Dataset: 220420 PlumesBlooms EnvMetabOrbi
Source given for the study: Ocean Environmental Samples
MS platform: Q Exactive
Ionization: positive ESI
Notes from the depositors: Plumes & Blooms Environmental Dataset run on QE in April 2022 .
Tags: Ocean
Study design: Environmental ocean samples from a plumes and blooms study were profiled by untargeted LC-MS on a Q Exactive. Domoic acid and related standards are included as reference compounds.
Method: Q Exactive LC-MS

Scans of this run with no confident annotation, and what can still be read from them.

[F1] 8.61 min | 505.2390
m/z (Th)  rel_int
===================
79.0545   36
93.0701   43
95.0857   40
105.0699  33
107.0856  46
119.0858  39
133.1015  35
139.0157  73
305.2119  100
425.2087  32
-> By mass alone: 119.0858 C9H11+, 107.0856 C8H11+, 105.0699 C8H9+, 95.0857 C7H11+, 93.0701 C7H9+, 79.0545 C6H7+.

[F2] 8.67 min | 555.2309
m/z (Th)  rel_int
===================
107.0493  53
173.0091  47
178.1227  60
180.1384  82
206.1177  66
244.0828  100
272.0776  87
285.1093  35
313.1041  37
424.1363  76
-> [M+H]+ of C25H38N4O6S2; a weak lead is CC=C1NC(=O)C2CCSSCCC=CC(CC(=O)NC(C(C)C)C(=O)N2)OC(=O)C(C(C)C)NC1=O or something close to it. Class: Peptidomimetics.
Fragment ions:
  m/z 424.1363 C19H26N3O4S2+
  m/z 272.0776 C12H18NO2S2+
  m/z 206.1177 C12H16NO2+
  m/z 180.1384 C11H18NO+
  m/z 178.1227 C11H16NO+
  m/z 107.0493 C7H7O+

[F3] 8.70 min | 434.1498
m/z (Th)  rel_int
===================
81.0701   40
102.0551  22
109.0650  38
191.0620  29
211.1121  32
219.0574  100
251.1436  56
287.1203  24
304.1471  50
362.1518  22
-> Tentative composition C20H30Cl2NO5+. Another ion of the same compound would help confirm this.
Fragment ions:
  m/z 362.1518 C20H25ClNO3+ loss of H5ClO2
  m/z 304.1471 C18H23ClNO+
  m/z 287.1203 C18H20ClO+
  m/z 251.1436 C18H19O+
  m/z 219.0574 C13H12ClO+
  m/z 211.1121 C15H15O+
  m/z 191.0620 C12H12Cl+
  m/z 109.0650 C7H9O+
  m/z 102.0551 C4H8NO2+
  m/z 81.0701 C6H9+

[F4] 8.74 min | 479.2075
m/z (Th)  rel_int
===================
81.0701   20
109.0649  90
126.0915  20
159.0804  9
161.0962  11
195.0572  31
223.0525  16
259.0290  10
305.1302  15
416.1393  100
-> By mass alone: 126.0915 C7H12NO+, 109.0649 C7H9O+, 81.0701 C6H9+.

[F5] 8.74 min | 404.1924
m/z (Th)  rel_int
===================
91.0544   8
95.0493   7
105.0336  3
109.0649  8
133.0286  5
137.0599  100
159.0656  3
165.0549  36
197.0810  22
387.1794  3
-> Tentative composition C18H30NO9+.
Fragment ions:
  m/z 197.0810 C10H13O4+
  m/z 165.0549 C9H9O3+
  m/z 137.0599 C8H9O2+
  m/z 133.0286 C8H5O2+
  m/z 109.0649 C7H9O+
  m/z 95.0493 C6H7O+
  m/z 91.0544 C7H7+

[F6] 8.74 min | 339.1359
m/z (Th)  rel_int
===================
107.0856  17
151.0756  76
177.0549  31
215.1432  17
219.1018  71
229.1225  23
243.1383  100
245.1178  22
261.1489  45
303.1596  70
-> Tentative composition C18H24ClO4+. Another ion of the same compound would help confirm this.
Fragment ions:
  m/z 303.1596 C18H23O4+ loss of HCl
  m/z 261.1489 C16H21O3+ loss of C2H3ClO
  m/z 245.1178 C15H17O3+ loss of C3H7ClO
  m/z 243.1383 C16H19O2+ loss of C2H5ClO2
  m/z 229.1225 C15H17O2+
  m/z 219.1018 C13H15O3+
  m/z 215.1432 C15H19O+
  m/z 177.0549 C10H9O3+
  m/z 151.0756 C9H11O2+
  m/z 107.0856 C8H11+

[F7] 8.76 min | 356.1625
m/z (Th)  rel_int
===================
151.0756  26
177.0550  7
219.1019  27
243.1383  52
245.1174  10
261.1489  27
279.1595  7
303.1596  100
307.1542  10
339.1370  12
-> Likely calcium adduct ion: CaC15H28N2O5+.

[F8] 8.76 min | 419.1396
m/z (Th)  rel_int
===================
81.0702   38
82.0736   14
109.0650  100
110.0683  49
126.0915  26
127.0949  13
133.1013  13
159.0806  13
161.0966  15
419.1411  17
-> By mass alone: 126.0915 C7H12NO+, 109.0650 C7H9O+, 81.0702 C6H9+.

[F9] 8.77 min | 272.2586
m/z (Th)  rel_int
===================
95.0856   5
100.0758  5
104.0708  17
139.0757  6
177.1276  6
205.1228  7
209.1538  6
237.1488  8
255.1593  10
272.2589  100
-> Likely formula C16H33NO2 ([M+H]+, ion C16H34NO2+).

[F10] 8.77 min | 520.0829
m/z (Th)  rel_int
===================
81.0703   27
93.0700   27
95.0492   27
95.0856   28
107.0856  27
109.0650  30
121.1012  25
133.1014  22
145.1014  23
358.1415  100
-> By mass alone: 121.1012 C9H13+, 109.0650 C7H9O+, 107.0856 C8H11+, 95.0856 C7H11+, 95.0492 C6H7O+, 93.0700 C7H9+, 81.0703 C6H9+.

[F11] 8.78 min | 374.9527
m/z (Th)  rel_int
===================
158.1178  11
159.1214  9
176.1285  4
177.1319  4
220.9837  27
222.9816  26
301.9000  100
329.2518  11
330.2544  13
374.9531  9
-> By mass alone: 158.1178 C8H16NO2+. Formula candidates: C16H9BrClN2O2+, score 0.26.

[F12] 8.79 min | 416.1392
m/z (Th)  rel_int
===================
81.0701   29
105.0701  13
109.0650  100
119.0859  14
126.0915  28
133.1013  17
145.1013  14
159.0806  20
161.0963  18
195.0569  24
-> Tentative composition C20H28Cl2NO4+. This scan alone may not settle the call.
Fragment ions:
  m/z 195.0569 C11H12ClO+
  m/z 161.0963 C11H13O+
  m/z 159.0806 C11H11O+
  m/z 126.0915 C7H12NO+
  m/z 119.0859 C9H11+
  m/z 109.0650 C7H9O+
  m/z 105.0701 C8H9+
  m/z 81.0701 C6H9+

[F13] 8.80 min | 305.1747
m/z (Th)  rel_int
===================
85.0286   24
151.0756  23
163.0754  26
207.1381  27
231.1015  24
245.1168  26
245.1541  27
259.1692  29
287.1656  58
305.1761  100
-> Composition C18H25O4+; not identified further.
Fragment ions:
  m/z 305.1761 C18H25O4+ precursor
  m/z 259.1692 C17H23O2+ loss of CH2O2
  m/z 245.1541 C16H21O2+ loss of C2H4O2
  m/z 245.1168 C15H17O3+ loss of C3H8O
  m/z 231.1015 C14H15O3+ loss of C4H10O
  m/z 207.1381 C13H19O2+ loss of C5H6O2
  m/z 163.0754 C10H11O2+
  m/z 151.0756 C9H11O2+
  m/z 85.0286 C4H5O2+

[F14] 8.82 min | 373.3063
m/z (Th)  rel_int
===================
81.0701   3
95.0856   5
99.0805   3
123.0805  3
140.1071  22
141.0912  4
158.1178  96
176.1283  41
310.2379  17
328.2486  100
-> Tentative composition C20H41N2O4+.
Fragment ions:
  m/z 328.2486 C18H34NO4+ loss of C2H7N
  m/z 310.2379 C18H32NO3+ loss of C2H9NO
  m/z 176.1283 C8H18NO3+
  m/z 158.1178 C8H16NO2+
  m/z 140.1071 C8H14NO+
  m/z 95.0856 C7H11+

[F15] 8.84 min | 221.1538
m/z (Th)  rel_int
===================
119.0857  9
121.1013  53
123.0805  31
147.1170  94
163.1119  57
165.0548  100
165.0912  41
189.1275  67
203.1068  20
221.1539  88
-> Composition C14H21O2+; not identified further.
Fragment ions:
  m/z 221.1539 C14H21O2+ precursor
  m/z 189.1275 C13H17O+ loss of CH4O
  m/z 165.0912 C10H13O2+ loss of C4H8
  m/z 163.1119 C11H15O+ loss of C3H6O
  m/z 147.1170 C11H15+ loss of C3H6O2
  m/z 123.0805 C8H11O+ loss of C6H10O
  m/z 121.1013 C9H13+
  m/z 119.0857 C9H11+

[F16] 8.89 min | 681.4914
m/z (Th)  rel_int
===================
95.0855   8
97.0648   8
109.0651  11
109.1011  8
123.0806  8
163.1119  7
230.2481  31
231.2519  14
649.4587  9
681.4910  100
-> By mass alone: 163.1119 C11H15O+, 123.0806 C8H11O+, 109.1011 C8H13+, 109.0651 C7H9O+, 97.0648 C6H9O+, 95.0855 C7H11+.

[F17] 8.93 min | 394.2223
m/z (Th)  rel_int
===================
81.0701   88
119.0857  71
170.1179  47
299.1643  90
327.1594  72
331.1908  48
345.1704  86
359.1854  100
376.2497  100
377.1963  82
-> Composition C21H32NO6+; not identified further.
Fragment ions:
  m/z 377.1963 C21H29O6+ loss of NH3
  m/z 359.1854 C21H27O5+ loss of H2O + NH3
  m/z 345.1704 C20H25O5+ loss of CH7NO
  m/z 331.1908 C20H27O4+ loss of CH5NO2
  m/z 327.1594 C20H23O4+ loss of CH9NO2
  m/z 299.1643 C19H23O3+ loss of C2H9NO3
  m/z 170.1179 C9H16NO2+
  m/z 119.0857 C9H11+
  m/z 81.0701 C6H9+

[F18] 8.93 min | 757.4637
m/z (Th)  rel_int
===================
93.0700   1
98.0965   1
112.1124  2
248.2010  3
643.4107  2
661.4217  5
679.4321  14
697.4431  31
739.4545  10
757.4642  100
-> Likely formula C42H64N2O10 ([M+H]+, ion C42H65N2O10+).
Fragment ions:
  m/z 757.4642 C42H65N2O10+ precursor
  m/z 739.4545 C42H63N2O9+ loss of H2O
  m/z 697.4431 C40H61N2O8+ loss of C2H4O2
  m/z 679.4321 C40H59N2O7+ loss of C2H6O3
  m/z 661.4217 C40H57N2O6+ loss of C2H8O4
  m/z 643.4107 C40H55N2O5+
  m/z 248.2010 C16H26NO+
  m/z 112.1124 C7H14N+
Candidates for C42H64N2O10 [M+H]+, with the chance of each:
  CNCCNCC1(O)C2OC(=O)C=C2C2C(CC3(O)C2(C)CCC2C3(O)CC3CC(C(C)C4CCCC4)CCC4C(O)CCC2(C=O)C34OC(C)=O)C1O (in silico): 0.05
  CNCCNCC1(O)C2OC(=O)C=C2C2C(CC3(OC(C)=O)C2(C)CCC2C3(O)CC3CC(C(C)C4CCCC4)CCC4C(O)CCC2(C=O)C34O)C1O (in silico): 0.03
  CNCCNCC1(O)C2OC(=O)C=C2C2C(CC3(O)C2(C)CCC2C3(O)CC3CC(C(C)C4CCCC4)CCC4C(OC(C)=O)CCC2(C=O)C34O)C1O (in silico): 0.03
  none of these: 0.89

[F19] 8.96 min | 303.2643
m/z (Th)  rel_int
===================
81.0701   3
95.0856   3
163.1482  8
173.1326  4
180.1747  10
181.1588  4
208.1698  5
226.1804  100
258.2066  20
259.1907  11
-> Tentative composition C16H35N2O3+.
Fragment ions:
  m/z 258.2066 C14H28NO3+ loss of C2H7N
  m/z 226.1804 C13H24NO2+ loss of C3H11NO
  m/z 208.1698 C13H22NO+ loss of C3H13NO2
  m/z 163.1482 C12H19+

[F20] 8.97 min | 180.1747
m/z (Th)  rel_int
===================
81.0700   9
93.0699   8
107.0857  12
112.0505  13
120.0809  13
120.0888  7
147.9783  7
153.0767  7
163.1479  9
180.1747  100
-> Composition C12H22N+; not identified further. Possibly formed in the source.

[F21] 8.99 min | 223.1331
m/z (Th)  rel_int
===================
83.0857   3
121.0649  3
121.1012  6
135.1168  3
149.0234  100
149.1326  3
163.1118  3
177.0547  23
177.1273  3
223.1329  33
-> Likely formula C13H18O3 ([M+H]+, ion C13H19O3+). Some main peaks are unassigned, so the spectrum may be mixed.

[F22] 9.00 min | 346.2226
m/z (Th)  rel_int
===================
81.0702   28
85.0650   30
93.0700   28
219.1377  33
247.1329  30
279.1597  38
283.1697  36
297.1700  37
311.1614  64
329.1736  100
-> Composition C17H32NO6+; not identified further. Another ion of the same compound would help confirm this.
Fragment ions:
  m/z 297.1700 C16H25O5+ loss of CH7NO
  m/z 279.1597 C16H23O4+ loss of CH9NO2
  m/z 247.1329 C15H19O3+ loss of C2H13NO3
  m/z 219.1377 C14H19O2+
  m/z 93.0700 C7H9+
  m/z 85.0650 C5H9O+
  m/z 81.0702 C6H9+

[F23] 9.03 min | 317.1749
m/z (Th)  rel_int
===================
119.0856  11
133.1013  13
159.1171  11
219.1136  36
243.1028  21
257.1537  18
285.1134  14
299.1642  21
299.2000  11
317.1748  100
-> Composition C19H25O4+; not identified further.
Fragment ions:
  m/z 317.1748 C19H25O4+ precursor
  m/z 299.1642 C19H23O3+ loss of H2O
  m/z 257.1537 C17H21O2+ loss of C2H4O2
  m/z 243.1028 C15H15O3+ loss of C4H10O
  m/z 159.1171 C12H15+
  m/z 119.0856 C9H11+

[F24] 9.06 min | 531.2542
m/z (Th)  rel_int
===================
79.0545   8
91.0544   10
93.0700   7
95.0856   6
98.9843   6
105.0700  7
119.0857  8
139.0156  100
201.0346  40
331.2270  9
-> By mass alone: 119.0857 C9H11+, 105.0700 C8H9+, 95.0856 C7H11+, 93.0700 C7H9+, 91.0544 C7H7+, 79.0545 C6H7+. Formula candidates: C26H44O7PS+, score 0.10.

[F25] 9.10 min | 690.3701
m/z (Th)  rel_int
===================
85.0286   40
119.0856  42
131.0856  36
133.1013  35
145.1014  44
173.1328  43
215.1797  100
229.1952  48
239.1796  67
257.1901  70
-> Tentative composition C33H56NO14+.
Fragment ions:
  m/z 257.1901 C18H25O+
  m/z 239.1796 C18H23+
  m/z 229.1952 C17H25+
  m/z 215.1797 C16H23+
  m/z 173.1328 C13H17+
  m/z 131.0856 C10H11+
  m/z 119.0856 C9H11+
  m/z 85.0286 C4H5O2+

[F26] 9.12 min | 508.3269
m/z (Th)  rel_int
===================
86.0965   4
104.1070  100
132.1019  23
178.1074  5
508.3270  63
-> [M+H]+ of C28H45NO7; probably CCC=CCC=CCC=CCC=CCC=CCC(=O)OCC(O)COC(OCC[N+](C)(C)C)C(=O)[O-] or a near isomer.
Fragment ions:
  m/z 508.3270 C28H46NO7+ precursor
  m/z 178.1074 C7H16NO4+
  m/z 132.1019 C6H14NO2+
  m/z 104.1070 C5H14NO+
  m/z 86.0965 C5H12N+
Candidates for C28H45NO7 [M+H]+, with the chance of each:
  CCC=CCC=CCC=CCC=CCC=CCC(=O)OCC(O)COC(OCC[N+](C)(C)C)C(=O)[O-]: 0.71
  none of these: 0.29

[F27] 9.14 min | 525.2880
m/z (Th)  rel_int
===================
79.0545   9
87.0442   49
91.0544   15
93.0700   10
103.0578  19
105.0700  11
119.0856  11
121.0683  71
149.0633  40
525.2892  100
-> Formula candidates: C28H45O7S+, score 0.80. Top candidate: [M+H]+ of C28H44O7S. If C28H45O7S+: fragments: 149.0633 C6H13O2S+, 121.0683 C5H13OS+, 119.0856 C9H11+, 105.0700 C8H9+, 103.0578 C5H11S+, 93.0700 C7H9+, 91.0544 C7H7+, 87.0442 C4H7O2+, 79.0545 C6H7+.

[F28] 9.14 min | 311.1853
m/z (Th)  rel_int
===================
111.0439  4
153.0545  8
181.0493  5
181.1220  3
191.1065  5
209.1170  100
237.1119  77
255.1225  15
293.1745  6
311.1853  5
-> Tentative composition C17H27O5+.
Fragment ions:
  m/z 311.1853 C17H27O5+ precursor
  m/z 293.1745 C17H25O4+ loss of H2O
  m/z 255.1225 C13H19O5+ loss of C4H8
  m/z 237.1119 C13H17O4+ loss of C4H10O
  m/z 209.1170 C12H17O3+
  m/z 191.1065 C12H15O2+
  m/z 181.0493 C9H9O4+
  m/z 153.0545 C8H9O3+
  m/z 111.0439 C6H7O2+

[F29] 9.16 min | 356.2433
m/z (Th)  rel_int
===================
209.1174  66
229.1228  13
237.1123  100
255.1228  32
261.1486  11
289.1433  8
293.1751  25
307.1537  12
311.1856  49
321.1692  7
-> Tentative composition C19H34NO5+.
Fragment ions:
  m/z 311.1856 C17H27O5+ loss of C2H7N
  m/z 293.1751 C17H25O4+ loss of C2H9NO
  m/z 261.1486 C16H21O3+ loss of C3H13NO2
  m/z 255.1228 C13H19O5+
  m/z 209.1174 C12H17O3+

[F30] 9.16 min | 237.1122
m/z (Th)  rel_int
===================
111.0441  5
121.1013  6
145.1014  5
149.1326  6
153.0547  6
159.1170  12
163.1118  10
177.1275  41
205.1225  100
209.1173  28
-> Composition C13H17O4+; not identified further.
